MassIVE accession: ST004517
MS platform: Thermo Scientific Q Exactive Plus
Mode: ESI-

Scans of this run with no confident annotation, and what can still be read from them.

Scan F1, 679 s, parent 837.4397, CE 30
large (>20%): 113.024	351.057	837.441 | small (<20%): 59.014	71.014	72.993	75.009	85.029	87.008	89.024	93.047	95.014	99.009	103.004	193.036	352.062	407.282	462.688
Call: No annotation.

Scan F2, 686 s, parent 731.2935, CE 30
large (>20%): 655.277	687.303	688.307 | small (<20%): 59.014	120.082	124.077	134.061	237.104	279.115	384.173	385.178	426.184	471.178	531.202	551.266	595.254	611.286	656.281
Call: Precursor loses CO2 to 687.303. Candidate ion formulas, none certain: C38H43N4O11-, score 0.12.

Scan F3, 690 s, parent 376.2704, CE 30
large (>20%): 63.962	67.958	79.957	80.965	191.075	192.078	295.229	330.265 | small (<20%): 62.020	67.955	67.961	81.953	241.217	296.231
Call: Best ion formula, uncertain: C19H38NO6-.

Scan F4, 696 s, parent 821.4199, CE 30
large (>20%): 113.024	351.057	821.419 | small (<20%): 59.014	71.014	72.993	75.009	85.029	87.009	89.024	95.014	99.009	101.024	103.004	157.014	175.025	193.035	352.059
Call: Best ion formula, uncertain: C39H65O18-.
Fragment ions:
- 821.419 precursor
- 351.057 C12H15O12-
- 193.035 C6H9O7-
- 175.025 C6H7O6-
- 157.014 C6H5O5-
- 113.024 C5H5O3-
- 103.004 C3H3O4-
- 101.024 C4H5O3-
- 99.009 C4H3O3-
- 95.014 C5H3O2-
- 89.024 C3H5O3-
- 87.009 C3H3O3-
- 85.029 C4H5O2-
- 75.009 C2H3O3-
- 72.993 C2HO3-
- 71.014 C3H3O2-
- 59.014 C2H3O2-

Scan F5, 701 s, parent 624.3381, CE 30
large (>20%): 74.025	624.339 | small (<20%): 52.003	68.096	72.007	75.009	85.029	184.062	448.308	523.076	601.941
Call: Ion C32H50NO11-, likely [M-H]- of C32H51NO11; structure open. Class: Steroids and steroid derivatives. A better scan would help confirm this.
Candidates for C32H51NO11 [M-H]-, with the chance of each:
- Glycochenodeoxycholic acid 3-glucuronide, CC(CCC(=O)NCC(=O)O)C1CCC2C3C(O)CC4CC(OC5OC(C(=O)O)C(O)C(O)C5O)CCC4(C)C3CCC12C, p=0.17
- CC(CCC(=O)NCC(=O)O)C1CCC2C3CCC4CC(OC5OC(C(=O)O)C(O)C(O)C5O)CCC4(C)C3CC(O)C12C (in silico), p=0.04
- something else, p=0.79
Fragment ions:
- 624.339 precursor
- 448.308 C26H42NO5- loss of C6H8O6
- 85.029 C4H5O2-
- 75.009 C2H3O3-
- 74.025 C2H4NO2-

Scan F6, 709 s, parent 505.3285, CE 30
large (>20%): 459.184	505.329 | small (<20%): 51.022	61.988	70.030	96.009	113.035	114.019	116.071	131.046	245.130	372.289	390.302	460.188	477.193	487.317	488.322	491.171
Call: Composition C28H45N2O6-; not identified further. Class: Steroids and steroid derivatives.
Fragment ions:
- 505.329 precursor
- 487.317 C28H43N2O5- loss of H2O
- 390.302 C24H40NO3- loss of C4H5NO3
- 372.289 C24H38NO2- loss of C4H7NO4
- 131.046 C4H7N2O3-
- 116.071 C5H10NO2-
- 114.019 C4H4NO3-
- 113.035 C4H5N2O2-
- 96.009 C4H2NO2-
- 70.030 C3H4NO-

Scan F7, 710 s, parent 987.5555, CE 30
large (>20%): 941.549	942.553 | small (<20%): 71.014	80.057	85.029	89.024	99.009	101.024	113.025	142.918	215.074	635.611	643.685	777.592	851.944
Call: Best ion formula, uncertain: C50H83O19-. Another ion of the same compound would help confirm this.
Fragment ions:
- 941.549 C49H81O17- loss of CH2O2
- 113.025 C5H5O3-
- 101.024 C4H5O3-
- 99.009 C4H3O3-
- 85.029 C4H5O2-
- 71.014 C3H3O2-

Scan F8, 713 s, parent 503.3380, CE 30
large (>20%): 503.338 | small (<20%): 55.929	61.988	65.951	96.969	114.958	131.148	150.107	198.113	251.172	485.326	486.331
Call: Best ion formula, uncertain: C30H47O6-.

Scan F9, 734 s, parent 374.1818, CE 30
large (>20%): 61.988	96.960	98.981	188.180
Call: Best ion formula, uncertain: C17H28NO8-.

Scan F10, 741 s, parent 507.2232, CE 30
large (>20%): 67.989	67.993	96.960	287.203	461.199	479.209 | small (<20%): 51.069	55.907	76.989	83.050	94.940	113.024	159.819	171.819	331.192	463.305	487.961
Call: Composition C26H35O10-; not identified further. A better scan would help confirm this. The spectrum may be mixed.

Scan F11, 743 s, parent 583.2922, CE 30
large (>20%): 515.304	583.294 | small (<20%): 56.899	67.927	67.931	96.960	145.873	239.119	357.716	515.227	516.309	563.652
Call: Best ion formula, uncertain: C28H48NaO9S-. Another ion of the same compound would help confirm this.
Fragment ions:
- 583.294 precursor
- 515.304 C27H47O7S- loss of CHNaO2
- 515.227 C23H40NaO9S- loss of C5H8
- 96.960 HO4S-

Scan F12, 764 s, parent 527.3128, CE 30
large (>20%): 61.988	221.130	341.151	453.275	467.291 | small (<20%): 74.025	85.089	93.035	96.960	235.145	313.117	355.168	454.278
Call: Best ion formula, uncertain: C30H43N2O6-.
Fragment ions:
- 467.291 C28H39N2O4- loss of C2H4O2
- 453.275 C27H37N2O4- loss of C3H6O2
- 341.151 C19H21N2O4- loss of C11H22O2
- 235.145 C13H19N2O2-
- 221.130 C12H17N2O2-
- 93.035 C6H5O-

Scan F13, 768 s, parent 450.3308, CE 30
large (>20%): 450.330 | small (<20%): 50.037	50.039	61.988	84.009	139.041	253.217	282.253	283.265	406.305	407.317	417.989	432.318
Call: Best ion formula, uncertain: C27H45O5-. What was isolated is the M+1 isotope of that ion.

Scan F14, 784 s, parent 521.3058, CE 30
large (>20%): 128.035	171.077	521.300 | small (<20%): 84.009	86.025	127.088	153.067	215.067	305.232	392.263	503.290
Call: Best ion formula, uncertain: C30H46ClO5-. Another ion of the same compound would help confirm this. Some main peaks are unassigned, so the spectrum may be mixed.

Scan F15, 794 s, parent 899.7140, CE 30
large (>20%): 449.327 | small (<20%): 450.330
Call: Best ion formula, uncertain: C59H95O6-.
Fragment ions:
- 449.327 C27H45O5-

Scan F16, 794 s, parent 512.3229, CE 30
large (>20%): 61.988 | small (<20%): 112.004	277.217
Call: Best ion formula, uncertain: C25H47NNaO8-. Another ion of the same compound would help confirm this.
Fragment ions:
- 277.217 C18H29O2-
- 112.004 C4H2NO3-

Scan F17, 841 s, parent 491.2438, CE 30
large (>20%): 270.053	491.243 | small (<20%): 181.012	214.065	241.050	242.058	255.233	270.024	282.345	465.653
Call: Best ion formula, uncertain: C30H35O6-. Class: Neoflavonoids.
Fragment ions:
- 491.243 precursor
- 270.053 C15H10O5-•
- 242.058 C14H10O4-•
- 241.050 C14H9O4-

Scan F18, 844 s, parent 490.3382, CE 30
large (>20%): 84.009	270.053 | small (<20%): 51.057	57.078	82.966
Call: Candidate ion formulas, none certain: C25H48NO8-, score 0.28.

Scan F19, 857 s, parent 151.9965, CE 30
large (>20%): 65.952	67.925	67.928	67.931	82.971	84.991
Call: Reads as inorganic or metal-containing ion.

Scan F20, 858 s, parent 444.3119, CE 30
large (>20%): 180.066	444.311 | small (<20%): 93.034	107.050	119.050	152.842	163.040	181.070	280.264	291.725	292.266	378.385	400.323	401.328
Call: A weak lead: FA 18:1 amide of tyrosine, C27H43NO4, [M-H]-.
Fragment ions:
- 444.311 precursor
- 400.323 C26H42NO2- loss of CO2
- 280.264 C18H34NO- loss of C9H8O3
- 180.066 C9H10NO3-
- 163.040 C9H7O3-
- 119.050 C8H7O-
- 107.050 C7H7O-

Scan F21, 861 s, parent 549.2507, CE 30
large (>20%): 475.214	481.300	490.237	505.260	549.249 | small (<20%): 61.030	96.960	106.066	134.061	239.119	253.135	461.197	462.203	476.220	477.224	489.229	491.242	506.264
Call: Precursor loses CO2 to 505.260.

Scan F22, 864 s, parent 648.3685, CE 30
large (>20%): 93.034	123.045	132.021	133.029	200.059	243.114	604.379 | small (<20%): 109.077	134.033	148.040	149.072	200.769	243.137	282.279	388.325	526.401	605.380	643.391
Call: Precursor loses CO2 to 604.379. Candidate ion formulas, none certain: C34H54N3O7S-, score 0.41.

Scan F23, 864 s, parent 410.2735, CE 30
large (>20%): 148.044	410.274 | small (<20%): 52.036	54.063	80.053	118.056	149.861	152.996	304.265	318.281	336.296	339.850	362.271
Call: A weak lead: FA 18:2 amide of methionine, C23H41NO3S, [M-H]-.
Fragment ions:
- 410.274 precursor
- 362.271 C22H36NO3- loss of CH4S
- 304.265 C20H34NO- loss of C3H6O2S
- 148.044 C5H10NO2S-

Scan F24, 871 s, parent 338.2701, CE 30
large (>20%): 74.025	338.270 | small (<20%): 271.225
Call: Ion C20H36NO3-, likely [M-H]- of C20H37NO3; structure open. Class: Carboxylic acids and derivatives.
Fragment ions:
- 338.270 precursor
- 74.025 C2H4NO2-

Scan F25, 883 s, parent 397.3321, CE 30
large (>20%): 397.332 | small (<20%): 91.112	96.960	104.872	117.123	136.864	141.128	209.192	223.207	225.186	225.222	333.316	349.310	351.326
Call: Composition C24H45O4-; not identified further.
Fragment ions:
- 397.332 precursor
- 351.326 C23H43O2- loss of CH2O2
- 349.310 C23H41O2- loss of CH4O2
- 333.316 C23H41O- loss of CH2O2 + H2O
- 225.222 C15H29O- loss of C9H16O3
- 225.186 C14H25O2- loss of C10H20O2
- 223.207 C15H27O- loss of C9H18O3
- 141.128 C9H17O-
